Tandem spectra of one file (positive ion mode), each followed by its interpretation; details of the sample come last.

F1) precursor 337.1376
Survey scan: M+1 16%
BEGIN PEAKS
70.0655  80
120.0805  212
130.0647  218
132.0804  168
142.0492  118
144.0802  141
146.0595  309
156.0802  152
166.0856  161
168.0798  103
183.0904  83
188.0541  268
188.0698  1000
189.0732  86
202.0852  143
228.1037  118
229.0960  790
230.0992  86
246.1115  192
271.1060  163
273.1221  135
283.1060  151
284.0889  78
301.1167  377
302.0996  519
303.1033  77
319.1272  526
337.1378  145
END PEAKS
C16H21N2O6+; most likely C16H20N2O6 as [M+H]+. No structure assigned. Elutes at 495 s. Energy setting: 30.
Ranked candidates for C16H20N2O6 [M+H]+: NC(Cc1cn(C2OC(CO)C(O)C2O)c2ccccc12)C(=O)O (in silico) 11%; something else 89%
Assigned peaks: 70.0655 = C4H8N+; 120.0805 = C8H10N+; 130.0647 = C9H8N+; 132.0804 = C9H10N+; 142.0492 = C6H8NO3+; 144.0802 = C10H10N+; 146.0595 = C9H8NO+; 156.0802 = C11H10N+; 166.0856 = C9H12NO2+; 168.0798 = C12H10N+; 188.0698 = C11H10NO2+; 202.0852 = C12H12NO2+; 229.0960 = C13H13N2O2+; 246.1115 = C14H16NO3+; 273.1221 = C15H17N2O3+; 337.1378 = C16H21N2O6+ (precursor)

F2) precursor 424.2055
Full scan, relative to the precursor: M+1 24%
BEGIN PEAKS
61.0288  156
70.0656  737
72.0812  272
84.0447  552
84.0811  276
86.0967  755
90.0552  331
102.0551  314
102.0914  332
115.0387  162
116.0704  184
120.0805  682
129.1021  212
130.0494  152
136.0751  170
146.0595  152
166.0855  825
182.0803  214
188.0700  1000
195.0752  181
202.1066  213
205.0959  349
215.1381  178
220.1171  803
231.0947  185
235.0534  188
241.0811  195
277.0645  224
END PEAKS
Ion formula probably C20H30N3O7+. This spectrum alone may not be enough to confirm it. Elutes at 495 s. Energy setting: 30.
Ranked candidates for C20H29N3O7 [M+H]+: Ile-Tyr-Glu, CCC(C)C(N)C(=O)NC(Cc1ccc(O)cc1)C(=O)NC(CCC(=O)O)C(=O)O 27%; Leu-Tyr-Glu, CC(C)CC(N)C(=O)NC(Cc1ccc(O)cc1)C(=O)NC(CCC(=O)O)C(=O)O 5%; something else 68%
Assigned peaks: 61.0288 = C2H5O2+; 70.0656 = C4H8N+; 72.0812 = C4H10N+; 84.0447 = C4H6NO+; 84.0811 = C5H10N+; 86.0967 = C5H12N+; 90.0552 = C3H8NO2+; 102.0551 = C4H8NO2+; 102.0914 = C5H12NO+; 115.0387 = C5H7O3+; 116.0704 = C5H10NO2+; 120.0805 = C8H10N+; 129.1021 = C6H13N2O+; 130.0494 = C5H8NO3+; 136.0751 = C8H10NO+; 146.0595 = C9H8NO+; 166.0855 = C9H12NO2+; 182.0803 = C9H12NO3+; 188.0700 = C11H10NO2+; 202.1066 = C9H16NO4+; 215.1381 = C10H19N2O3+; 220.1171 = C9H18NO5+; 241.0811 = C10H13N2O5+

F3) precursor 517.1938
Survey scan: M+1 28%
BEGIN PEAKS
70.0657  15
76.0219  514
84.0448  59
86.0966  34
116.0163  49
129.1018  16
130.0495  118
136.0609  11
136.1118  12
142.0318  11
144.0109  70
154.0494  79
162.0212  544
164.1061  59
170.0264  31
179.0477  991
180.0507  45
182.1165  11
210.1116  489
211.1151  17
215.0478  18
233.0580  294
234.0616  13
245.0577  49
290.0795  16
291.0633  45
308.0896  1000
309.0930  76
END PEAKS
Ion formula probably C21H33N4O9S+. Likely class: Carboxylic acids and derivatives. Elutes at 520 s. Energy setting: 30.
Assigned peaks: 76.0219 = C2H6NS+; 84.0448 = C4H6NO+; 116.0163 = C4H6NOS+; 130.0495 = C5H8NO3+; 144.0109 = C5H6NO2S+; 154.0494 = C7H8NO3+; 164.1061 = C10H14NO+; 210.1116 = C11H16NO3+; 291.0633 = C10H15N2O6S+; 308.0896 = C15H16O7+•

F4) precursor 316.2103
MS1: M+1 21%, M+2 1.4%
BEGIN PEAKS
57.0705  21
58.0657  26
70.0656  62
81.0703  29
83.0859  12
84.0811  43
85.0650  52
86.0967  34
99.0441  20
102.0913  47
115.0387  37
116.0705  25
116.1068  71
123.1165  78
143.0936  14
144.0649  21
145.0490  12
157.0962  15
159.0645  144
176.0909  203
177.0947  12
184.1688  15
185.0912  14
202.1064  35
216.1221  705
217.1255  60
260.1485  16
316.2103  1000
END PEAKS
Tentatively COC(=O)CCC(=O)OCCN1C(C)(C)CC(O)CC1(C)C (C16H29NO5, [M+H]+). Elutes at 494 s. Energy setting: 30.
Ranked candidates for C16H29NO5 [M+H]+: COC(=O)CCC(=O)OCCN1C(C)(C)CC(O)CC1(C)C 63%; C=C(CC(=O)OC)OOCCN1C(C)(C)CC(O)CC1(C)C 6%; COC(=O)CCC(=O)OCCN1C(C)(C)CCC(O)C1(C)C 3%; something else 28%
Assigned peaks: 70.0656 = C4H8N+; 81.0703 = C6H9+; 84.0811 = C5H10N+; 85.0650 = C5H9O+; 86.0967 = C5H12N+; 102.0913 = C5H12NO+; 115.0387 = C5H7O3+; 116.1068 = C6H14NO+; 123.1165 = C9H15+; 159.0645 = C7H11O4+; 176.0909 = C7H14NO4+; 202.1064 = C9H16NO4+; 216.1221 = C10H18NO4+; 316.2103 = C16H30NO5+ (precursor)

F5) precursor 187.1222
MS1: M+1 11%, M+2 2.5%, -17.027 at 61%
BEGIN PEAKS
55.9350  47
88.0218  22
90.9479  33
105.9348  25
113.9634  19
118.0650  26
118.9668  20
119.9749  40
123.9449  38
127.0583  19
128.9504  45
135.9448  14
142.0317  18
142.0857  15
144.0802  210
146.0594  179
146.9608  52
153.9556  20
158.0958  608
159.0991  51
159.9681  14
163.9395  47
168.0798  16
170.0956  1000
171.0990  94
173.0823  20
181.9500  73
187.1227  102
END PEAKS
C12H15N2+; most likely C12H14N2 as [M+H]+. No structure assigned. This spectrum alone may not be enough to confirm it. Elutes at 511 s. Energy setting: 30.
Ranked candidates for C12H14N2 [M+H]+: Tetrahydroharman, CC1NCCc2c1[nH]c1ccccc21 25%; 1-methyl-2,3,4,5-tetrahydro-1H-pyrido[4,3-b]indole, CC1NCCc2[nH]c3ccccc3c21 4%; something else 71%
Assigned peaks: 144.0802 = C10H10N+; 158.0958 = C11H12N+; 170.0956 = C12H12N+; 187.1227 = C12H15N2+ (precursor)

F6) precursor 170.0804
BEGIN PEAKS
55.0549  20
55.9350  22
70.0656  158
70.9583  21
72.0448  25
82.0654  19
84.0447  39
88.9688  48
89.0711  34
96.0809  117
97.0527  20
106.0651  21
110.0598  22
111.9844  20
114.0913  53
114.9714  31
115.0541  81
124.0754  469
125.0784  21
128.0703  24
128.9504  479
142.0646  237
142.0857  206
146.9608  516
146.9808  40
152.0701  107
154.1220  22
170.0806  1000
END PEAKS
Ion formula probably C8H12NO3+. The spectrum may be mixed. Elutes at 496 s. Energy setting: 30.

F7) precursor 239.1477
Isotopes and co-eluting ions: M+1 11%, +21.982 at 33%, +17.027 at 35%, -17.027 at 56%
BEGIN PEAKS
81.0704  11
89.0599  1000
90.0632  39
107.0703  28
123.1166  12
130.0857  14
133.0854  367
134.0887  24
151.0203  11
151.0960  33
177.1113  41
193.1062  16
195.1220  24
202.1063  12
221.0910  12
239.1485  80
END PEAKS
[M+H]+ of C10H22O6, probably pentaethylene glycol, OCCOCCOCCOCCOCCO. Likely class: Organooxygen compounds. Elutes at 493 s. Energy setting: 30.
Ranked candidates for C10H22O6 [M+H]+: pentaethylene glycol, OCCOCCOCCOCCOCCO 90%; something else 10%
Assigned peaks: 89.0599 = C4H9O2+; 133.0854 = C6H13O3+; 177.1113 = C8H17O4+; 239.1485 = C10H23O6+ (precursor)

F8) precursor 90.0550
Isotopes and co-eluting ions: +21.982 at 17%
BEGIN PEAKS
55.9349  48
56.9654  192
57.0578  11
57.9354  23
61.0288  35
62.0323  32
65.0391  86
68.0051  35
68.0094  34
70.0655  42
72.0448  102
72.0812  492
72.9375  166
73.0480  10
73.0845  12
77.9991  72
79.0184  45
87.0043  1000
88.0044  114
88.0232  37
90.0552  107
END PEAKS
C3H8NO2+; most likely C3H7NO2 as [M+H]+. No structure assigned. Some main peaks are unassigned, so the spectrum may be mixed. Elutes at 492 s. Energy setting: 30.

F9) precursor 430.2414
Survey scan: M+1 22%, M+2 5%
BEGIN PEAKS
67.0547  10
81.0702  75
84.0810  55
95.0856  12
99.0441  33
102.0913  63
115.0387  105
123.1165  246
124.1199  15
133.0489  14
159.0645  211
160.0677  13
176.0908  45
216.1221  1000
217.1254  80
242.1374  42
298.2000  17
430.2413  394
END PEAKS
[M+H]+ of C21H35NO8, probably COC(=O)CCC(=O)OCCN1C(C)(C)CC(OC(=O)CCC(=O)OC)CC1(C)C. Likely class: Carboxylic acids and derivatives. Elutes at 527 s. Energy setting: 30.
Ranked candidates for C21H35NO8 [M+H]+: COC(=O)CCC(=O)OCCN1C(C)(C)CC(OC(=O)CCC(=O)OC)CC1(C)C 78%; something else 22%
Assigned peaks: 81.0702 = C6H9+; 84.0810 = C5H10N+ tetrahydropyridinium (piperidine type); 102.0913 = C5H12NO+; 115.0387 = C5H7O3+; 123.1165 = C9H15+; 159.0645 = C7H11O4+; 176.0908 = C7H14NO4+; 216.1221 = C10H18NO4+; 430.2413 = C21H36NO8+ (precursor)

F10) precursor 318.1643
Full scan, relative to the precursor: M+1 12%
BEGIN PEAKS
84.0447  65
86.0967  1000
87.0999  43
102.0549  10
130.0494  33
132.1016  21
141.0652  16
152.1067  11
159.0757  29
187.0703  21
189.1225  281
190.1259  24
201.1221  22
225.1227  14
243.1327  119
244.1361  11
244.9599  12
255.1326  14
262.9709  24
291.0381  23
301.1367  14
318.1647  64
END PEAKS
C13H24N3O6+; most likely C13H23N3O6 as [M+H]+. No structure assigned. Likely class: Carboxylic acids and derivatives. A better scan would help confirm this. Elutes at 491 s. Energy setting: 30.
Ranked candidates for C13H23N3O6 [M+H]+: gamma-Glu-Leu-Gly, CC(C)CC(NC(=O)CCC(N)C(=O)O)C(=O)NCC(=O)O 13%; CCC(C)C(NC(=O)CCC(N)C(=O)O)C(=O)NCC(=O)O (in silico) 9%; something else 78%
Assigned peaks: 84.0447 = C4H6NO+; 86.0967 = C5H12N+; 189.1225 = C8H17N2O3+; 318.1647 = C13H24N3O6+ (precursor)

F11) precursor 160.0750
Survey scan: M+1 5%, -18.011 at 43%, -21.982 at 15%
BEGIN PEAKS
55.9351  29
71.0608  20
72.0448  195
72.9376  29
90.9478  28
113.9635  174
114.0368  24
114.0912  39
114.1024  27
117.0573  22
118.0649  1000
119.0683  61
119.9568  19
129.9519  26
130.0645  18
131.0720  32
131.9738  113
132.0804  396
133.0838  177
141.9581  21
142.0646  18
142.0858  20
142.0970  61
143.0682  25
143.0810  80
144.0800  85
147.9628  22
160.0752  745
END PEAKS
Tentatively Indole-3-acetaldehyde, O=CCc1c[nH]c2ccccc12 (C10H9NO, [M+H]+). Likely class: Indoles and derivatives. Elutes at 496 s. Energy setting: 30.
Ranked candidates for C10H9NO [M+H]+: Indole-3-acetaldehyde, O=CCc1c[nH]c2ccccc12 55%; something else 45%
Assigned peaks: 72.0448 = C3H6NO+; 118.0649 = C8H8N+; 132.0804 = C9H10N+; 160.0752 = C10H10NO+ (precursor)

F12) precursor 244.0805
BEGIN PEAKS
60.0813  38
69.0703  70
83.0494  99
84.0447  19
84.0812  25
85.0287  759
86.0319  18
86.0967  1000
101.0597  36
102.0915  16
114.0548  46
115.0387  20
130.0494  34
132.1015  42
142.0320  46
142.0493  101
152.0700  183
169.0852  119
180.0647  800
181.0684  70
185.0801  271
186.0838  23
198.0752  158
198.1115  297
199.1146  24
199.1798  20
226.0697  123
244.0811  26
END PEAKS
C10H14NO6+; most likely C10H13NO6 as [M+H]+. No structure assigned. The spectrum may be mixed. Elutes at 497 s. Energy setting: 30.
Ranked candidates for C10H13NO6 [M+H]+: 2-(3-methyl-2,5-dioxopyrrolidin-1-yl)pentanedioic acid, CC1CC(=O)N(C(CCC(=O)O)C(=O)O)C1=O 9%; 2-(2,6-dioxopiperidin-1-yl)pentanedioic acid, O=C(O)CCC(C(=O)O)N1C(=O)CCCC1=O 5%; 1-(4-carboxy-4-oxobutyl)-5-oxopyrrolidine-2-carboxylic acid, O=C(O)C(=O)CCCN1C(=O)CCC1C(=O)O 4%; something else 82%
Assigned peaks: 69.0703 = C5H9+; 83.0494 = C5H7O+; 85.0287 = C4H5O2+; 114.0548 = C5H8NO2+; 142.0493 = C6H8NO3+; 152.0700 = C8H10NO2+; 169.0852 = C9H13O3+; 180.0647 = C9H10NO3+; 185.0801 = C9H13O4+; 198.0752 = C9H12NO4+; 244.0811 = C10H14NO6+ (precursor)

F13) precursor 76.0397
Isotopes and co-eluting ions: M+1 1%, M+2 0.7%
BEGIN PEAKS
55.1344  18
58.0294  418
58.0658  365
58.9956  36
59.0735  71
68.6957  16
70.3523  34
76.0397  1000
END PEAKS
Ion formula probably C2H6NO2+. Elutes at 504 s. Energy setting: 30.

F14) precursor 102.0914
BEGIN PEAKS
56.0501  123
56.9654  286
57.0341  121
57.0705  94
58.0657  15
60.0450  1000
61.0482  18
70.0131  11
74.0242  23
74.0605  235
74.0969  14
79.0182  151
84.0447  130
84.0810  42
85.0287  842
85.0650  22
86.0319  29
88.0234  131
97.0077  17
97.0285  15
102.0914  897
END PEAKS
Ion formula C5H12NO+; adduct and structure open. The spectrum may be mixed. Elutes at 511 s. Energy setting: 30.

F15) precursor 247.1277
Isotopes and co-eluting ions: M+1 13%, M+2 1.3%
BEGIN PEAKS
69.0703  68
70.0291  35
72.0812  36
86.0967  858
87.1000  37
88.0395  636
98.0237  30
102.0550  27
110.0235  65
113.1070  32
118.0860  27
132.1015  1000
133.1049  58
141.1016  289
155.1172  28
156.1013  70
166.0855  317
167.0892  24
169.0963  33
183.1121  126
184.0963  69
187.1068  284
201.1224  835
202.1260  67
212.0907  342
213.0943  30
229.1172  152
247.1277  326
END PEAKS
C10H19N2O5+; most likely C10H18N2O5 as [M+H]+. No structure assigned. Likely class: Carboxylic acids and derivatives. Elutes at 490 s. Energy setting: 30.
Ranked candidates for C10H18N2O5 [M+H]+: Asp-Ile, CCC(C)C(NC(=O)C(N)CC(=O)O)C(=O)O 23%; aspartylleucine, CC(C)CC(NC(=O)C(N)CC(=O)O)C(=O)O 15%; something else 62%
Assigned peaks: 69.0703 = C5H9+; 86.0967 = C5H12N+; 88.0395 = C3H6NO2+; 110.0235 = C5H4NO2+; 132.1015 = C6H14NO2+; 141.1016 = C7H13N2O+; 156.1013 = C8H14NO2+; 166.0855 = C9H12NO2+; 183.1121 = C9H15N2O2+; 184.0963 = C9H14NO3+; 187.1068 = C8H15N2O3+; 201.1224 = C9H17N2O3+; 212.0907 = C10H14NO4+; 229.1172 = C10H17N2O4+; 247.1277 = C10H19N2O5+ (precursor)

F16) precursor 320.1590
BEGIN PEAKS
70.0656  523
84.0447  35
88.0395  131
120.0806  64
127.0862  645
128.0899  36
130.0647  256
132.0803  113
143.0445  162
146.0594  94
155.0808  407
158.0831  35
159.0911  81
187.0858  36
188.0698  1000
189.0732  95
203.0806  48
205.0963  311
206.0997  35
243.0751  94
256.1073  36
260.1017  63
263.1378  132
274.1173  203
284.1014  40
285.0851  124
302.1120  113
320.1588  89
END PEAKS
Tentatively Gly-Pro-Phe, NCC(=O)N1CCCC1C(=O)NC(Cc1ccccc1)C(=O)O or a related isomer (C16H21N3O4, [M+H]+). The spectrum may be mixed. Elutes at 499 s. Energy setting: 30.
Ranked candidates for C16H21N3O4 [M+H]+: Gly-Pro-Phe, NCC(=O)N1CCCC1C(=O)NC(Cc1ccccc1)C(=O)O 68%; something else 32%
Assigned peaks: 70.0656 = C4H8N+; 88.0395 = C3H6NO2+; 120.0806 = C8H10N+; 127.0862 = C6H11N2O+; 130.0647 = C9H8N+; 132.0803 = C9H10N+; 143.0445 = C5H7N2O3+; 146.0594 = C9H8NO+; 155.0808 = C7H11N2O2+; 159.0911 = C10H11N2+; 188.0698 = C11H10NO2+; 203.0806 = C11H11N2O2+; 205.0963 = C11H13N2O2+; 263.1378 = C14H19N2O3+; 274.1173 = C14H16N3O3+; 320.1588 = C16H22N3O4+ (precursor)

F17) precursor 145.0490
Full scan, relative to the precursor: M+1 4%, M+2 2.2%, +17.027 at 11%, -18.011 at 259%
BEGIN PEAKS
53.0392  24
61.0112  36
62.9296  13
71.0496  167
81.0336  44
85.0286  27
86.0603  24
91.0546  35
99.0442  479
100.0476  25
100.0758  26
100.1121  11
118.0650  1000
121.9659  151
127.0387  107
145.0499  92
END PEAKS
Ion formula C6H9O4+; adduct and structure open. Elutes at 498 s. Energy setting: 30.

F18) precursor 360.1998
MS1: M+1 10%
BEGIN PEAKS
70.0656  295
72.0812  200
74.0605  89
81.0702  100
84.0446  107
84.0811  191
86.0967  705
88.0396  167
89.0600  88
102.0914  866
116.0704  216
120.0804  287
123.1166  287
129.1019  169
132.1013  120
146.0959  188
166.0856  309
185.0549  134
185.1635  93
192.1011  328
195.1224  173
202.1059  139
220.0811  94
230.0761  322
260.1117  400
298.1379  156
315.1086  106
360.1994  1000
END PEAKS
Ion formula probably C17H30NO7+. Elutes at 490 s. Energy setting: 30.
Assigned peaks: 70.0656 = C4H8N+; 72.0812 = C4H10N+; 74.0605 = C3H8NO+; 81.0702 = C6H9+; 84.0446 = C4H6NO+; 84.0811 = C5H10N+; 86.0967 = C5H12N+; 88.0396 = C3H6NO2+; 89.0600 = C4H9O2+; 102.0914 = C5H12NO+; 116.0704 = C5H10NO2+; 120.0804 = C8H10N+; 123.1166 = C9H15+; 132.1013 = C6H14NO2+; 146.0959 = C10H12N+; 166.0856 = C9H12NO2+; 192.1011 = C11H14NO2+; 195.1224 = C8H19O5+; 220.0811 = C8H14NO6+; 260.1117 = C11H18NO6+; 360.1994 = C17H30NO7+ (precursor)

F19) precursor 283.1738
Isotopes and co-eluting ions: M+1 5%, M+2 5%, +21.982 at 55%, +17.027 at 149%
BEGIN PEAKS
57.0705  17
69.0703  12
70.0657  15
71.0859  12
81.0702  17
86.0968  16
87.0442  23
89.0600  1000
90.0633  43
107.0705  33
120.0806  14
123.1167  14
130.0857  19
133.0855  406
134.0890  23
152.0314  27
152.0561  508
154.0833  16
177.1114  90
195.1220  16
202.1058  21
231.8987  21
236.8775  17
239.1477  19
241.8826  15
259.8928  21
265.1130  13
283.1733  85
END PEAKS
[M+H]+ of C12H26O7, probably Hexaethylene glycol, OCCOCCOCCOCCOCCOCCO. Likely class: Organooxygen compounds. Elutes at 497 s. Energy setting: 30.
Ranked candidates for C12H26O7 [M+H]+: Hexaethylene glycol, OCCOCCOCCOCCOCCOCCO 89%; something else 11%
Assigned peaks: 89.0600 = C4H9O2+; 133.0855 = C6H13O3+; 177.1114 = C8H17O4+; 283.1733 = C12H27O7+ (precursor)

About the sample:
Source: Homo sapiens
Time: 72 h pyruvate deprivation
Treatment: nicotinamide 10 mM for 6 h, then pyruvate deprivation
Strain: RKO
Material: colorectal cancer cells
Method: positive mode, HSS T3 reversed phase
This injection: genotype: wild-type
Dataset: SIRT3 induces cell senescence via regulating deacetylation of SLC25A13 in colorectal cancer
